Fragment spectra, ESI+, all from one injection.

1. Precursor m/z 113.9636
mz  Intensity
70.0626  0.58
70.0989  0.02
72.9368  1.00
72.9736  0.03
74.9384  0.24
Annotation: Reads as inorganic or metal-containing ion. (p = 0.65). Retention 15.8 min.

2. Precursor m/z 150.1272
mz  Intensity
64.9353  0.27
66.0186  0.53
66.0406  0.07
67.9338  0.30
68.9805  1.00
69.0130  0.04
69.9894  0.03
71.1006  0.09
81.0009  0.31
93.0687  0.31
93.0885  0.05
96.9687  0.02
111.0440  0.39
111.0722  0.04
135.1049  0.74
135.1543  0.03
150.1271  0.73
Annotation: Best ion formula, uncertain: C10H16N+. This scan alone may not settle the call. Much of the strong signal is not assigned to this ion. Retention 15.9 min.

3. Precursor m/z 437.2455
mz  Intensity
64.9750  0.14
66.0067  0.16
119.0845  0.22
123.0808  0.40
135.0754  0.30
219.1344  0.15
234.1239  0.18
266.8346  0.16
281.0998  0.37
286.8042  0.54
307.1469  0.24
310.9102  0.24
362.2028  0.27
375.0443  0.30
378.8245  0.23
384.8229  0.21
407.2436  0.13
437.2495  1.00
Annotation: Not annotated. Retention 15.9 min.

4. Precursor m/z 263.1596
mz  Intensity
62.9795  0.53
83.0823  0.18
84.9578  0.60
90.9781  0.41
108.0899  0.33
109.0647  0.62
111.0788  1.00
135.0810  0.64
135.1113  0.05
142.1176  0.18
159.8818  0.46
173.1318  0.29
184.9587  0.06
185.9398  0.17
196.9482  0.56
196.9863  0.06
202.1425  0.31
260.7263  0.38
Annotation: No confident match or formula. Retention 15.9 min.

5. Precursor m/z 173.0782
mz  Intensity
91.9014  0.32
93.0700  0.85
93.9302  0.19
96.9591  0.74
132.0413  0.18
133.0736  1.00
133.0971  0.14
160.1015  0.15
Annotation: Not annotated. Retention 16.0 min.

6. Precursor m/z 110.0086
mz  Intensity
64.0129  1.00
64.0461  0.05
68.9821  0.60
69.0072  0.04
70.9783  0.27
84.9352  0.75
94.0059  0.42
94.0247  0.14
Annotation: Best ion formula, uncertain: CH4NO5+. This scan alone may not settle the call. Much of the strong signal is not assigned to this ion. Retention 16.0 min.

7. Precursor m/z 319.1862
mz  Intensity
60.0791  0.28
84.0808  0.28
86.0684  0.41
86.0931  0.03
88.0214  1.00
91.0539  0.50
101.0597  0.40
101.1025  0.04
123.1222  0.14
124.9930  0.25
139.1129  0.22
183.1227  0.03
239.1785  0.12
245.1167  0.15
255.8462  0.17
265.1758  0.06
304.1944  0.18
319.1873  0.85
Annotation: Unknown. Retention 16.1 min.

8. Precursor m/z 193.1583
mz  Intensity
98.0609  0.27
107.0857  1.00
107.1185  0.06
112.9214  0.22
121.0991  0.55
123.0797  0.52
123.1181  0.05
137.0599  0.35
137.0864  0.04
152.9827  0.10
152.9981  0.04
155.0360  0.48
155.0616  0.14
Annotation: C13H21O+; most likely C13H20O as [M+H]+. No structure assigned. Much of the strong signal is not assigned to this ion. Retention 16.2 min.

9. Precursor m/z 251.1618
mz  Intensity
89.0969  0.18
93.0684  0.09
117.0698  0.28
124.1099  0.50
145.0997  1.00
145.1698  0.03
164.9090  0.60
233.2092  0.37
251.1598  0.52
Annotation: No annotation. Retention 16.4 min.

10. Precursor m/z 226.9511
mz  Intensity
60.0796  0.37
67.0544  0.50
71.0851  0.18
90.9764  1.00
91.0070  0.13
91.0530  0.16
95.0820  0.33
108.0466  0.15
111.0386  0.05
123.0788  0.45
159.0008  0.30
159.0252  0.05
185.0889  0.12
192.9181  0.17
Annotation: Unknown. Retention 16.4 min.

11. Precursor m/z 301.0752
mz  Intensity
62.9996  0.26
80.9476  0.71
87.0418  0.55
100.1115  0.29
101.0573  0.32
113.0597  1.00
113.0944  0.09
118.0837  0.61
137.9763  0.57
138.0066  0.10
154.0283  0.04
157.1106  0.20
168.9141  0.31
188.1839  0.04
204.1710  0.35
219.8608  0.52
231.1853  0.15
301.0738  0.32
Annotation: Unassigned. Retention 16.4 min.

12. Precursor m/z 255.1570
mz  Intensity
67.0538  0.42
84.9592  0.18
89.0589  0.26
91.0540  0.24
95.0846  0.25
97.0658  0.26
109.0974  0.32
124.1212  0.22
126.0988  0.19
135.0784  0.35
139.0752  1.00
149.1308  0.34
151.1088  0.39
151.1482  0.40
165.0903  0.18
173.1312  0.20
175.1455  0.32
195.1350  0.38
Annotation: Best ion formula, uncertain: C12H24NaO4+. (p = 0.57). Retention 16.5 min.
Fragment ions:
- 67.0538: C5H7+
- 89.0589: C4H9O2+
- 91.0540: C7H7+
- 95.0846: C7H11+
- 135.0784: C7H12NaO+
- 139.0752: C8H11O2+
- 151.1088: C8H16NaO+
- 151.1482: C11H19+
- 195.1350: C10H20NaO2+ loss of C2H4O2

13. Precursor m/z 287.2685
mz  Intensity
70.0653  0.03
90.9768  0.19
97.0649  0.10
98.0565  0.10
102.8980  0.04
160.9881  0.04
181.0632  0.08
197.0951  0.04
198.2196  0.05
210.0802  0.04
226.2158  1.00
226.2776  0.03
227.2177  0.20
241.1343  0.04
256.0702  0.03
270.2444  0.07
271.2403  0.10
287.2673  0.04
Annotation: C16H35N2O2+; most likely C16H34N2O2 as [M+H]+. No structure assigned. This scan alone may not settle the call. (p = 0.71). Retention 16.5 min.
Fragment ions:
- 97.0649: C6H9O+
- 226.2158: C14H28NO+ loss of C2H7NO
- 287.2673: precursor

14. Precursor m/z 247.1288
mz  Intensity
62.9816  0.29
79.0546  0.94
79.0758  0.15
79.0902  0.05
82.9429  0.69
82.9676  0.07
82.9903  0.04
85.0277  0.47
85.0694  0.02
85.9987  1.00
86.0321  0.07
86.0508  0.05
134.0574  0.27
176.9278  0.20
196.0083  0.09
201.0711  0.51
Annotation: Not annotated. Retention 16.6 min.

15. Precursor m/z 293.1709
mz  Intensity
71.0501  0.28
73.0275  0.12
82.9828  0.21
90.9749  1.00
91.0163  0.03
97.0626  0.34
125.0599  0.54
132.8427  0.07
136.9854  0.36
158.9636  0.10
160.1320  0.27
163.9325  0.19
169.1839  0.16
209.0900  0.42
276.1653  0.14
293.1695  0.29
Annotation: No confident match or formula. Retention 16.8 min.

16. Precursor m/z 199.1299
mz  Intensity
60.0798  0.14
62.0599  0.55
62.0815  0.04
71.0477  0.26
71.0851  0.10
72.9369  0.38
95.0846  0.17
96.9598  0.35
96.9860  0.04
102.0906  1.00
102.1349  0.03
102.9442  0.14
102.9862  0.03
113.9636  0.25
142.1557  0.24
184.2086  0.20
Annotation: Unknown. Retention 16.9 min.

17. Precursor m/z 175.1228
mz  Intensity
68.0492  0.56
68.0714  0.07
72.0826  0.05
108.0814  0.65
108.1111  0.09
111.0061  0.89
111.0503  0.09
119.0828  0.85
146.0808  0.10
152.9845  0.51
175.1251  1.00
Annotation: Unknown. Retention 16.9 min.

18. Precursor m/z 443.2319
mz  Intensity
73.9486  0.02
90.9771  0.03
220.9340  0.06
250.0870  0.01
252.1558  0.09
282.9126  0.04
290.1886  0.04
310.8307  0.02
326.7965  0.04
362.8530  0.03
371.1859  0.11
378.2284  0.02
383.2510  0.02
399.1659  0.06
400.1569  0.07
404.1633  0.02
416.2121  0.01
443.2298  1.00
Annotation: Best ion formula, uncertain: C28H31N2O3+. Retention 16.9 min.

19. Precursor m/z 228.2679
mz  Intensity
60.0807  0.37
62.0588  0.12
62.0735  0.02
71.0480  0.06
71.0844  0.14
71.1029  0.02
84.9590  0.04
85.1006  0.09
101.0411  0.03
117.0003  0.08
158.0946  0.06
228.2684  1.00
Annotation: Composition C15H34N+; not identified further. Retention 17.0 min.

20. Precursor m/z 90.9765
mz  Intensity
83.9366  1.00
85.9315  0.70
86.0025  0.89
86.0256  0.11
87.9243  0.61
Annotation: Reads as inorganic or metal-containing ion. (p = 0.65). Retention 17.1 min.

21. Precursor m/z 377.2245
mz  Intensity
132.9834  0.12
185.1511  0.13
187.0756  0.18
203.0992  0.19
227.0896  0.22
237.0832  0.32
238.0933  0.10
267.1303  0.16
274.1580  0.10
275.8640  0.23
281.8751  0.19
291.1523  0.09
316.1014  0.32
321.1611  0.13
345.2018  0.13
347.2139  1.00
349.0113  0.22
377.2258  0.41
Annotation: Losses from the precursor: CH2O to 347.2139, C4H8 to 321.1611. Retention 17.1 min.

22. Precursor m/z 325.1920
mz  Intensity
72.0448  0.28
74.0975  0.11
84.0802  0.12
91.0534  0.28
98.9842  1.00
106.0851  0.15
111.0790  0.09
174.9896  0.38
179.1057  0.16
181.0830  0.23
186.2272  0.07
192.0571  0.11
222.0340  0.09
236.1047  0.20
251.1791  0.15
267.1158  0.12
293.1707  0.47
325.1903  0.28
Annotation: Unassigned. Retention 17.2 min.

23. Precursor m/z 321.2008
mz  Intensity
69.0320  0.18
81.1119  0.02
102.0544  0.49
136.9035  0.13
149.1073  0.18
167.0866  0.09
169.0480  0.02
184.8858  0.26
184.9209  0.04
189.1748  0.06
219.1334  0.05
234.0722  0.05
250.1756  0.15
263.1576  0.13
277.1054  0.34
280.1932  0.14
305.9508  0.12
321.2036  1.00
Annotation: No annotation. Retention 17.2 min.

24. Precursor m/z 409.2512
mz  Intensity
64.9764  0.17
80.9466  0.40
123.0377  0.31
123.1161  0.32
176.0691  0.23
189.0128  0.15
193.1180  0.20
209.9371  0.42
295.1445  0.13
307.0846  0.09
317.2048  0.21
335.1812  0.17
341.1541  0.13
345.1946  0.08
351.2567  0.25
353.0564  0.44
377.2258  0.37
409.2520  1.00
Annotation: Losses from the precursor: CH4O to 377.2258. Retention 17.2 min.

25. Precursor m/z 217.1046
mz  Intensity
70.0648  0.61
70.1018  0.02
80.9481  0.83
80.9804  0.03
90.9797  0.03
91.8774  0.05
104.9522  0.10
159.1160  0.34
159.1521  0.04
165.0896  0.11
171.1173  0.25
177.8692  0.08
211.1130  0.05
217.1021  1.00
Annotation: Not annotated. Retention 17.2 min.

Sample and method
Organism or sample type: Homo sapiens
Instrument: 6540 Q-TOF LC/MS
Study design: Human MAIT cells from healthy donors were stimulated for 16 h with cytokines (IL-12/IL-18), anti-CD3/CD28 antibodies or both, and compared with unstimulated cells. The study asks how TCR-dependent and TCR-independent stimulation change the intracellular metabolome.
Time: 16 h
Treatment: IL-12/IL-18 cytokines
Material: MAIT cells (CD161+ TCR Va7.2+), intracellular extract
Project: Metabolomics Workbench ST001653 - GNPS Mucosal-Associated-Invariant-T (MAIT) cells stimulated with IL-12/IL-12, anti-CD3/CD28 or both for 16 hours
Accession: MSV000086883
